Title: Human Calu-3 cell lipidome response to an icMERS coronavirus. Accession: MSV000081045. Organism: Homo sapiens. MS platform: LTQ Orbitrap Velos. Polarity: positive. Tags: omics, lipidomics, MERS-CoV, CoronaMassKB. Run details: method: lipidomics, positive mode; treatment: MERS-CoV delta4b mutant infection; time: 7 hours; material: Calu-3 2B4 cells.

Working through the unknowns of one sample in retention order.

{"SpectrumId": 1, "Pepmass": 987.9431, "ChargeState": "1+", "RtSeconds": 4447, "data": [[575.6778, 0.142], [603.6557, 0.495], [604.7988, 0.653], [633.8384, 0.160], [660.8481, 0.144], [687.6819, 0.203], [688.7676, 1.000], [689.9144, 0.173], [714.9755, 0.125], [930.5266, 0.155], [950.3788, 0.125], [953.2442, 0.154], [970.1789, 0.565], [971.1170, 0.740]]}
Tentative composition C63H123N2O5+. This ion alone may not settle the call.

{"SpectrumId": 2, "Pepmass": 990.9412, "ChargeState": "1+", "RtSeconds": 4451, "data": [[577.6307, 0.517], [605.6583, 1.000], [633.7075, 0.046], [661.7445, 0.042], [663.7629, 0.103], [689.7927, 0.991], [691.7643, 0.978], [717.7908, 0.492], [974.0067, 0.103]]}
C63H124NO6+; most likely C63H120O6 as [M+NH4]+. No structure assigned. Confidence 0.80.
Annotated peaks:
- 689.7927 = C49H101+
- 605.6583 = C42H85O+
- 577.6307 = C40H81O+

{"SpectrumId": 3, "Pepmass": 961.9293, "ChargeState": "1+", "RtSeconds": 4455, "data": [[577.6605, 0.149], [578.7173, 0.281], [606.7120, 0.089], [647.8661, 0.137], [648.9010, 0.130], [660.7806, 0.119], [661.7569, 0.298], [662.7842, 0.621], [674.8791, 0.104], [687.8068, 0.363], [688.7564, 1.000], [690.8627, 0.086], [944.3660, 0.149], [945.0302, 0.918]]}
Tentative composition C62H122NO5+. The selected precursor is its M+1 isotope peak.

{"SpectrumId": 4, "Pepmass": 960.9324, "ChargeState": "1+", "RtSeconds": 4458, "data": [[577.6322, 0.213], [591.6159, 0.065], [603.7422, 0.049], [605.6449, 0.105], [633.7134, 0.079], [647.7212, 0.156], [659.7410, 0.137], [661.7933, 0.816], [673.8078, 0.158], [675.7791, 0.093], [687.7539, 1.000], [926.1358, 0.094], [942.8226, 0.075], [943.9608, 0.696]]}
Tentative composition C62H122NO5+. This scan alone may not settle the call.

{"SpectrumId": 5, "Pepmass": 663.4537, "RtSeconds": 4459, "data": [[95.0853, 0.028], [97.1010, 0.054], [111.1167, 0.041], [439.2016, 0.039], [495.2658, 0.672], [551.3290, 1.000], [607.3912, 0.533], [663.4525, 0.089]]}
[M+H]+ of C42H63O4P; best candidate, uncertain: Tris(2,4-di-tert-butylphenyl)phosphate, CC(C)(C)c1ccc(OP(=O)(Oc2ccc(C(C)(C)C)cc2C(C)(C)C)Oc2ccc(C(C)(C)C)cc2C(C)(C)C)c(C(C)(C)C)c1. Likely class: Organic phosphoric acids and derivatives. Confidence 0.54.
Possible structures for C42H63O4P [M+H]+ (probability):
- Tris(2,4-di-tert-butylphenyl)phosphate, CC(C)(C)c1ccc(OP(=O)(Oc2ccc(C(C)(C)C)cc2C(C)(C)C)Oc2ccc(C(C)(C)C)cc2C(C)(C)C)c(C(C)(C)C)c1, p=54%
- tris(3,5-ditert-butylphenyl) phosphate, CC(C)(C)c1cc(OP(=O)(Oc2cc(C(C)(C)C)cc(C(C)(C)C)c2)Oc2cc(C(C)(C)C)cc(C(C)(C)C)c2)cc(C(C)(C)C)c1, p=4%
- not listed, p=42%
Annotated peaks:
- 663.4525 = C42H64O4P+ (precursor)
- 607.3912 = C38H56O4P+ (loss of C4H8)
- 551.3290 = C34H48O4P+
- 495.2658 = C30H40O4P+
- 111.1167 = C8H15+
- 97.1010 = C7H13+

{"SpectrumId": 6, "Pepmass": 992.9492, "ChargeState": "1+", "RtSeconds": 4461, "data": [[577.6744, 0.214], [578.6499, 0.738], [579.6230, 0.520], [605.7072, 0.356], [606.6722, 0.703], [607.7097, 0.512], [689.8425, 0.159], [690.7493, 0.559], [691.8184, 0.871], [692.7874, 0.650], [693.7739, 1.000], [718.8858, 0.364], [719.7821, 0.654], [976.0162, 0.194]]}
Tentative composition C63H124NO6+. The selected precursor is its M+2 isotope peak.

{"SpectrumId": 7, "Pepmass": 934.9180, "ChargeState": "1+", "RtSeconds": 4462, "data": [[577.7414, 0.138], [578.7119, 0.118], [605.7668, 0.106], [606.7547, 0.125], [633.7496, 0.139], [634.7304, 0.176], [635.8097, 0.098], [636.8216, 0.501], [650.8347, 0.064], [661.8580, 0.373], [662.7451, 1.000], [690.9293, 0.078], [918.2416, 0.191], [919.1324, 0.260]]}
Tentative composition C60H120NO5+. This scan alone may not settle the call.

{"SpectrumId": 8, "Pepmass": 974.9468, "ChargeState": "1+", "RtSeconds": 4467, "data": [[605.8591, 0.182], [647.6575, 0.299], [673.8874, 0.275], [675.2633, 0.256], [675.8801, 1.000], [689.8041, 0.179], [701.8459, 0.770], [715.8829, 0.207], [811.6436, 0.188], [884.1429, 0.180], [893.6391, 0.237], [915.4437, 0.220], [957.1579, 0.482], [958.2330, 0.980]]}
Tentative composition C63H124NO5+. This scan alone may not settle the call.

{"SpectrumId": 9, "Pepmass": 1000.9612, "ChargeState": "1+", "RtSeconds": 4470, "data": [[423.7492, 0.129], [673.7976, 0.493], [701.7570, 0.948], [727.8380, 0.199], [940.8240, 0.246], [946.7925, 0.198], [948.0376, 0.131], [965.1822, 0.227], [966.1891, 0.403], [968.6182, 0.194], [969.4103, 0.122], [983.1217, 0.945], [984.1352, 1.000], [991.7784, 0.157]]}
Tentative composition C65H126NO5+. This scan alone may not settle the call.

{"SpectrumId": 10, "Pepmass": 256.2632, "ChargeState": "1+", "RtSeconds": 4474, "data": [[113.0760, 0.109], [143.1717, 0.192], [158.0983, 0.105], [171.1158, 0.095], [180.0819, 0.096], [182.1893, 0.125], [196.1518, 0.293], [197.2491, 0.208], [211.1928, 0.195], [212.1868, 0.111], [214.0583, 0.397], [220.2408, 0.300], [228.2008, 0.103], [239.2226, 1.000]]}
Tentative composition C16H34NO+.

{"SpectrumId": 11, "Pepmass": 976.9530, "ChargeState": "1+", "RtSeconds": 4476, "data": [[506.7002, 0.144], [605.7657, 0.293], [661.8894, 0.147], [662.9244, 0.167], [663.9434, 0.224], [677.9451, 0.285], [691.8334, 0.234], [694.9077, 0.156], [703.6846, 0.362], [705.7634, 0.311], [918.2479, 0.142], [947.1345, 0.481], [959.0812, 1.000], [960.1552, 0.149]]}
Tentative composition C63H124NO5+. The selected precursor is its M+2 isotope peak.

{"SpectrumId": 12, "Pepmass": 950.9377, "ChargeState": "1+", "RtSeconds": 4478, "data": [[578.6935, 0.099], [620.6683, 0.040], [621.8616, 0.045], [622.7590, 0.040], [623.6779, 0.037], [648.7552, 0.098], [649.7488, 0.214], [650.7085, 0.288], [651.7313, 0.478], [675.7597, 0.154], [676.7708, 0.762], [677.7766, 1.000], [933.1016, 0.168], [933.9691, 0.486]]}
Tentative composition C61H122NO5+. The selected precursor is its M+2 isotope peak.

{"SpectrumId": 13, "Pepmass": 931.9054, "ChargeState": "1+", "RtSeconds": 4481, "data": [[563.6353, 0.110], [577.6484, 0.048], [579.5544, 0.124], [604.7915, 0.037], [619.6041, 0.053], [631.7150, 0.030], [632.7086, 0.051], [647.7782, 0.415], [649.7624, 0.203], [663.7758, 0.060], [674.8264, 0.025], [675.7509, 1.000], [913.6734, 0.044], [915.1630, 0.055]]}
Tentative composition C61H119O5+. This ion alone may not settle the call. Much of the strong signal is not assigned to this ion.

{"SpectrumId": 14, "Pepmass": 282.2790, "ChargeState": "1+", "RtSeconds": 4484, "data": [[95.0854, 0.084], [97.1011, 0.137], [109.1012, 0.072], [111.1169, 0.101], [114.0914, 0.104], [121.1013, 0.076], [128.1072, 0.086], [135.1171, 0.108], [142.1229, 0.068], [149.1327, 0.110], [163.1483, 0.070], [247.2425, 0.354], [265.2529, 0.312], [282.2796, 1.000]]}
Tentatively the lipid FA 18:1 amide (C18H35NO, [M+H]+). Confidence 0.61.
Annotated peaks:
- 282.2796 = C18H36NO+ (precursor)
- 265.2529 = C18H33O+ (loss of NH3)
- 247.2425 = C18H31+ (loss of H2O + NH3)
- 149.1327 = C11H17+
- 142.1229 = C8H16NO+
- 135.1171 = C10H15+
- 128.1072 = C7H14NO+
- 121.1013 = C9H13+
- 114.0914 = C6H12NO+
- 111.1169 = C8H15+
- 109.1012 = C8H13+
- 97.1011 = C7H13+
- 95.0854 = C7H11+

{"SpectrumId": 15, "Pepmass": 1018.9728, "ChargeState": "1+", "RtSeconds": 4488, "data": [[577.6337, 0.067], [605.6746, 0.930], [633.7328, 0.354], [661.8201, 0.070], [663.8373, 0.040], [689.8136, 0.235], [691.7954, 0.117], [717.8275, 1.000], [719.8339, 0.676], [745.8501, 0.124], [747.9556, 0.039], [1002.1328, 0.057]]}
Tentative composition C65H128NO6+.

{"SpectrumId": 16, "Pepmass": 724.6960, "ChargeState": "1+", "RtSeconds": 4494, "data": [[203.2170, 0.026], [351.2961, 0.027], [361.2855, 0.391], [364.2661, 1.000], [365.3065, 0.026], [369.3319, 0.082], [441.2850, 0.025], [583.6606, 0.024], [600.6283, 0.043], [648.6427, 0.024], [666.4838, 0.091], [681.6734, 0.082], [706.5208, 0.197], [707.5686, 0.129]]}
Tentative composition C49H90NO2+. This scan alone may not settle the call.

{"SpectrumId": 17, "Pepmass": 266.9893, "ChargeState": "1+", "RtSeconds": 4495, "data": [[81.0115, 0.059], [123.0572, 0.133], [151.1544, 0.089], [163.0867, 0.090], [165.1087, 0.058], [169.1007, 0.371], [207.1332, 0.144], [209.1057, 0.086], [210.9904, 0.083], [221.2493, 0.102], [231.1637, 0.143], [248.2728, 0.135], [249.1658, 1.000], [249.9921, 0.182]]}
Likely inorganic or metal-containing ion. This scan alone may not settle the call. Confidence 0.78.

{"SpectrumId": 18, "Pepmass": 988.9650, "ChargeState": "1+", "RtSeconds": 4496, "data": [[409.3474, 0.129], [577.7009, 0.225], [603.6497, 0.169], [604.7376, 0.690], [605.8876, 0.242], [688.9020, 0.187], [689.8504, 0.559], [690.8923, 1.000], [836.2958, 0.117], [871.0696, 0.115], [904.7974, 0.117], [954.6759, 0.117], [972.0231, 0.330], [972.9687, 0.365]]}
Tentative composition C64H126NO5+. This scan alone may not settle the call.

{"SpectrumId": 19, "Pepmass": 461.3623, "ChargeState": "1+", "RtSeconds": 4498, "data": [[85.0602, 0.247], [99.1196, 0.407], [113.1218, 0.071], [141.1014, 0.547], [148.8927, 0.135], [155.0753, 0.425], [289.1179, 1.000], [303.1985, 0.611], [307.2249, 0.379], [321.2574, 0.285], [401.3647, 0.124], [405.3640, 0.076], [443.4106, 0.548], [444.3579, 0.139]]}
Tentative composition C29H49O4+. This scan alone may not settle the call. Much of the strong signal is not assigned to this ion.

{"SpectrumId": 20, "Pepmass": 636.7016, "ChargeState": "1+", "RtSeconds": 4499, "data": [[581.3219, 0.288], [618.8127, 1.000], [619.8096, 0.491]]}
Tentative composition C43H90NO+.

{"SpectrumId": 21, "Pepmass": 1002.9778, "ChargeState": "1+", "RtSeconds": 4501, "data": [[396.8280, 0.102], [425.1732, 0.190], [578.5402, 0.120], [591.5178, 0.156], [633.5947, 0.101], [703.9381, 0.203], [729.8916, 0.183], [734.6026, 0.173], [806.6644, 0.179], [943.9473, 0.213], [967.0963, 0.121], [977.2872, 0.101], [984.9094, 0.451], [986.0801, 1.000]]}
Tentative composition C65H128NO5+. This scan alone may not settle the call.

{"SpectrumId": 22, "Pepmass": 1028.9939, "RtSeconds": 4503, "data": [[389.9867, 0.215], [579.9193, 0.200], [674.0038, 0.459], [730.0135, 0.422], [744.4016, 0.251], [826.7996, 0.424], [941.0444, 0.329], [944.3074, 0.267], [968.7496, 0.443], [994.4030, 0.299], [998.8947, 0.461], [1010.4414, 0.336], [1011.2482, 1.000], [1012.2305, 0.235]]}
Tentative composition C67H130NO5+. This scan alone may not settle the call.

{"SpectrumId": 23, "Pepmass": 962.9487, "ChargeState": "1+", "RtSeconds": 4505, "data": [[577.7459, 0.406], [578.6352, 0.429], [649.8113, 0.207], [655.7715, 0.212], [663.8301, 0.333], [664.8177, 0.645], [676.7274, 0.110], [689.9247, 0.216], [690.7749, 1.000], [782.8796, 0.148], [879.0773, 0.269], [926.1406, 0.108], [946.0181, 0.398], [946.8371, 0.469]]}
Tentative composition C62H124NO5+. This scan alone may not settle the call.

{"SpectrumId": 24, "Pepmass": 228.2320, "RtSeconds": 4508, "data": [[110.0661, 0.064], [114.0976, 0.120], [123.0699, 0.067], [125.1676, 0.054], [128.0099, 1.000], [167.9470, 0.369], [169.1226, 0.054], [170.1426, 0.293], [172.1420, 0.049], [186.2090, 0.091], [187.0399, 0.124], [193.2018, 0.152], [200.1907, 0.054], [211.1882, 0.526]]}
Tentative composition C14H30NO+. This scan alone may not settle the call. Much of the strong signal is not assigned to this ion.

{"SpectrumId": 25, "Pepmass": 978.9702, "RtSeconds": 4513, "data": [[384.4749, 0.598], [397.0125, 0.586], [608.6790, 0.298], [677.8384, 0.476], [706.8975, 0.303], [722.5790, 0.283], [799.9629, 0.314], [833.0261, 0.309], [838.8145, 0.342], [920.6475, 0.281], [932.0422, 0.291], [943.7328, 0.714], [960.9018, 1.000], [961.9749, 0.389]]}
Tentative composition C63H126NO5+. The selected precursor is its M+2 isotope peak.

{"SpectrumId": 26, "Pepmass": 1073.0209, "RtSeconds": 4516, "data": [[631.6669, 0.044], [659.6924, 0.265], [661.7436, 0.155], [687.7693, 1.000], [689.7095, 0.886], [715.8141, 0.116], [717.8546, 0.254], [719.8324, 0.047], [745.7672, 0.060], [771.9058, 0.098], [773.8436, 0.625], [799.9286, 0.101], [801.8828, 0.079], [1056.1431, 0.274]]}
Tentative composition C69H134NO6+.

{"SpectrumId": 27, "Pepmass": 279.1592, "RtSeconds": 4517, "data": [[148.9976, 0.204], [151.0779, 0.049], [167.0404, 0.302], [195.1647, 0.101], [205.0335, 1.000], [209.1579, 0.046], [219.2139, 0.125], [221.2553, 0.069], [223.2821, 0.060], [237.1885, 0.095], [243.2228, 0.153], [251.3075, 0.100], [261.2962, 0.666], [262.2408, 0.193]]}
The ion is C16H23O4+. This scan alone may not settle the call. Much of the strong signal is not assigned to this ion.

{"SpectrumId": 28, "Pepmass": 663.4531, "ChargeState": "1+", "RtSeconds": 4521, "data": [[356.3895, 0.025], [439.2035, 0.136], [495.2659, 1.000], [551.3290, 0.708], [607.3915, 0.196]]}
[M+H]+ of C42H63O4P; best candidate, uncertain: Tris(2,4-di-tert-butylphenyl)phosphate, CC(C)(C)c1ccc(OP(=O)(Oc2ccc(C(C)(C)C)cc2C(C)(C)C)Oc2ccc(C(C)(C)C)cc2C(C)(C)C)c(C(C)(C)C)c1. Likely class: Organic phosphoric acids and derivatives. Confidence 0.54.
Possible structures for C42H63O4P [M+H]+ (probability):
- Tris(2,4-di-tert-butylphenyl)phosphate, CC(C)(C)c1ccc(OP(=O)(Oc2ccc(C(C)(C)C)cc2C(C)(C)C)Oc2ccc(C(C)(C)C)cc2C(C)(C)C)c(C(C)(C)C)c1, p=54%
- tris(3,5-ditert-butylphenyl) phosphate, CC(C)(C)c1cc(OP(=O)(Oc2cc(C(C)(C)C)cc(C(C)(C)C)c2)Oc2cc(C(C)(C)C)cc(C(C)(C)C)c2)cc(C(C)(C)C)c1, p=4%
- not listed, p=42%
Annotated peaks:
- 607.3915 = C38H56O4P+ (loss of C4H8)
- 551.3290 = C34H48O4P+
- 495.2659 = C30H40O4P+
- 439.2035 = C26H32O4P+

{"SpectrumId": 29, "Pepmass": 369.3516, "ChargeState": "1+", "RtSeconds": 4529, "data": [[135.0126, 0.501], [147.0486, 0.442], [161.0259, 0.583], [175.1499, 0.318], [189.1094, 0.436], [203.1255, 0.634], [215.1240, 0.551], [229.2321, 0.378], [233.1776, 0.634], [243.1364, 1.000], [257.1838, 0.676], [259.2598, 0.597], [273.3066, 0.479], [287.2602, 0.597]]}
The ion is C27H45+. This scan alone may not settle the call. Much of the strong signal is not assigned to this ion.
